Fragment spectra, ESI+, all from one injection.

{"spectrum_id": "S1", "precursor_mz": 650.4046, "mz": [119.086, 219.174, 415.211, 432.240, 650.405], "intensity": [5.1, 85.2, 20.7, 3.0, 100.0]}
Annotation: Fragments with one fitting formula: 119.086 C9H11+. Formula candidates: C39H56NO7+ 0.24. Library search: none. Eluted at 34 s.

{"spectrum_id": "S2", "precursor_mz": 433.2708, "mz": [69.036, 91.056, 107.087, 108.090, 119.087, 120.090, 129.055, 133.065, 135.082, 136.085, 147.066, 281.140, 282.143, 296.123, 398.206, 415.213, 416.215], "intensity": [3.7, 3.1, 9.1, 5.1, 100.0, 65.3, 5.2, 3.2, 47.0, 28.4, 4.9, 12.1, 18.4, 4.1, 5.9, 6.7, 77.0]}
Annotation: Fragments with one fitting formula: 135.082 C9H11O+, 129.055 C6H9O3+, 119.087 C9H11+. No formula scored well. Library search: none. Eluted at 38 s.

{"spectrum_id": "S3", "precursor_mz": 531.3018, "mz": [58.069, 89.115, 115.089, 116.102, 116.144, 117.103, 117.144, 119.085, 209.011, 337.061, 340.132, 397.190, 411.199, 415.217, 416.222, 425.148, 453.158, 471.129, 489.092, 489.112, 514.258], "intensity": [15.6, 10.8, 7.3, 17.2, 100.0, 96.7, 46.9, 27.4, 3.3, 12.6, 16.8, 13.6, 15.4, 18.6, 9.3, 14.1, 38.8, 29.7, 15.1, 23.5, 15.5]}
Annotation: Fragments with one fitting formula: 117.103 C5H13N2O+, 116.144 C7H18N+. No formula scored well. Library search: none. Eluted at 41 s.

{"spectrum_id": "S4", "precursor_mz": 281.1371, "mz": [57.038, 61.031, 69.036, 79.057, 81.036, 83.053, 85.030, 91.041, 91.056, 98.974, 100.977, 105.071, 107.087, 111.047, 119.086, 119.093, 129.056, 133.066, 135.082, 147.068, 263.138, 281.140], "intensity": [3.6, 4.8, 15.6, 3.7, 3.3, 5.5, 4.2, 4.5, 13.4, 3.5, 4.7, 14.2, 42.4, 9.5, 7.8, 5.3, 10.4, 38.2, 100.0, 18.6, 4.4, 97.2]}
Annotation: Best ion formula, uncertain: C15H21O5+. This scan alone may not settle the call. Much of the strong signal is not assigned to this ion. Eluted at 43 s.

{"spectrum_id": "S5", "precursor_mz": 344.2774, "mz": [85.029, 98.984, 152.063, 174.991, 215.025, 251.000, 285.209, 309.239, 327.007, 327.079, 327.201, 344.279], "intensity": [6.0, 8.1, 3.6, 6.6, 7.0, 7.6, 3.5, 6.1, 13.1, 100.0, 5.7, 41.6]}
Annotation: Ion formula C19H38NO4+; adduct and structure open. Much of the strong signal is not assigned to this ion. Eluted at 46 s.

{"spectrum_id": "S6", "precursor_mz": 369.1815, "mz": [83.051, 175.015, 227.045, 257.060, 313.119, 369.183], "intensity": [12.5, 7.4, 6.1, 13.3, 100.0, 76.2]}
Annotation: Best ion formula, uncertain: C21H25N2O4+. Eluted at 46 s.
Annotated peaks: 369.183 = precursor; 313.119 = C17H17N2O4+ (loss of C4H8); 227.045 = C12H7N2O3+

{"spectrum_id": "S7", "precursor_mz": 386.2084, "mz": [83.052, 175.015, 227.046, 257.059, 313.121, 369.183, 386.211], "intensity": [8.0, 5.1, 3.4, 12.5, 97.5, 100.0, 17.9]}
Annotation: Best ion formula, uncertain: C19H33NO5P+. Eluted at 48 s.
Annotated peaks: 386.211 = precursor; 369.183 = C19H30O5P+ (loss of NH3); 313.121 = C15H22O5P+ (loss of C4H11N); 257.059 = C11H14O5P+; 175.015 = C6H8O4P+

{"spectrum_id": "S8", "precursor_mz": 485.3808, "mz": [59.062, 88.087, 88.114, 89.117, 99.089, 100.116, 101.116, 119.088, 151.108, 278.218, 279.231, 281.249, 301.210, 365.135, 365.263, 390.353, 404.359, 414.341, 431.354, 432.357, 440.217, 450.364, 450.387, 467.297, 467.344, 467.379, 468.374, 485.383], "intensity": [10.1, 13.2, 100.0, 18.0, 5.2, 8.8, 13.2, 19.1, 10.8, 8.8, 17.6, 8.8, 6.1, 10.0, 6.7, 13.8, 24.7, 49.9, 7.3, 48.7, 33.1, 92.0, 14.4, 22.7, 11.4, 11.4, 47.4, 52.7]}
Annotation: Fragments with one fitting formula: 151.108 C5H15N2O3+, 88.087 C3H10N3+. No formula scored well. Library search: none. Eluted at 49 s.

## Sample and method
Study design: Mice fed a 5% ethanol diet for 10 days were injected with adenovirus expressing shRNA against Bmal1 or a control shRNA (Lacz) to test how Bmal1 knockdown affects liver metabolism. Liver tissue from each group was pooled. Pooled plasma, lipid standards and pooled experiment samples served as QC and standards.
Run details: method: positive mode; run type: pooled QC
Title: Metabolomics Workbench ST000674 - GNPS - Bmal1-ethanol based diet and liver injury
